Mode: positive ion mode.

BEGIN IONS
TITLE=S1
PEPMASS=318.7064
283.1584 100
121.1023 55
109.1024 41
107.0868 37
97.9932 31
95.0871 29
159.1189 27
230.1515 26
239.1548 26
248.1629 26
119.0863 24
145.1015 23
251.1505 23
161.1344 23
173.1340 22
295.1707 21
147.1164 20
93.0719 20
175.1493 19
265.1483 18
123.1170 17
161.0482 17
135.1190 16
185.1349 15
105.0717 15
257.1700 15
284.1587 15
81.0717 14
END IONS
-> Small ions: 109.1024 C8H13+, 107.0868 C8H11+, 95.0871 C7H11+, 93.0719 C7H9+, 81.0717 C6H9+. Retention time: 6.7 min.

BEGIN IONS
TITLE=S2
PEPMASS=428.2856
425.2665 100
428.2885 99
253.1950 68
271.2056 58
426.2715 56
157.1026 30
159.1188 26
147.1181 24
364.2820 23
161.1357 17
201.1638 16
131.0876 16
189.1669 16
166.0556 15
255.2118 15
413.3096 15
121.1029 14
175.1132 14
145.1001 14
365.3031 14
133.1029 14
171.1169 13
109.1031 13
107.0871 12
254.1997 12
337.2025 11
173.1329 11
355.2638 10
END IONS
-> Small ions: 159.1188 C12H15+, 133.1029 C10H13+, 121.1029 C9H13+, 109.1031 C8H13+, 107.0871 C8H11+. Retention time: 7.1 min.

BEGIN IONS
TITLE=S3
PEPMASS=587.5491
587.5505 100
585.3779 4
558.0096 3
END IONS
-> Ion formula C36H72N2NaO2+; adduct and structure open. This ion alone may not settle the call. Retention time: 9.0 min.

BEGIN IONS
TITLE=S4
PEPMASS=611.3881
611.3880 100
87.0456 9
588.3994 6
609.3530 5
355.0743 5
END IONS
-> Reads as siloxane background ion. This scan alone may not settle the call. Retention time: 9.1 min.

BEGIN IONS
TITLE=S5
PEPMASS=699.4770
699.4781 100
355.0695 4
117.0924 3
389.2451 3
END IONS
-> Ion formula probably C37H68N2O8P+. This scan alone may not settle the call. Retention time: 9.2 min.
Annotated peaks: 699.4781 C37H68N2O8P+ (precursor); 117.0924 C6H13O2+

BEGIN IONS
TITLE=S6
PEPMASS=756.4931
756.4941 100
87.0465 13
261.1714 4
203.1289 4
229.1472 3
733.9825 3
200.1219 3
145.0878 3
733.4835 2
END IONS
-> Small ions: 87.0465 C4H7O2+. Ranked ion formulas (unconfirmed): C40H70NO12+ (score 0.11, explains 80%). Retention time: 9.9 min.

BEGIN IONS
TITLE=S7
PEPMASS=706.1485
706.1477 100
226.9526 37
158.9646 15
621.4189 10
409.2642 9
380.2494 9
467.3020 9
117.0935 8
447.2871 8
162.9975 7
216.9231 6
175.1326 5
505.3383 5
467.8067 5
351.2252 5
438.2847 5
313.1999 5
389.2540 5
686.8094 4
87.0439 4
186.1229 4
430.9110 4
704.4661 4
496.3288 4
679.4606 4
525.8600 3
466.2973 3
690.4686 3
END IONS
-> Small ions: 117.0935 C6H13O2+, 87.0439 C4H7O2+. Retention time: 12.2 min.

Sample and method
Source: Mus musculus
Acquired on: maXis
Preparation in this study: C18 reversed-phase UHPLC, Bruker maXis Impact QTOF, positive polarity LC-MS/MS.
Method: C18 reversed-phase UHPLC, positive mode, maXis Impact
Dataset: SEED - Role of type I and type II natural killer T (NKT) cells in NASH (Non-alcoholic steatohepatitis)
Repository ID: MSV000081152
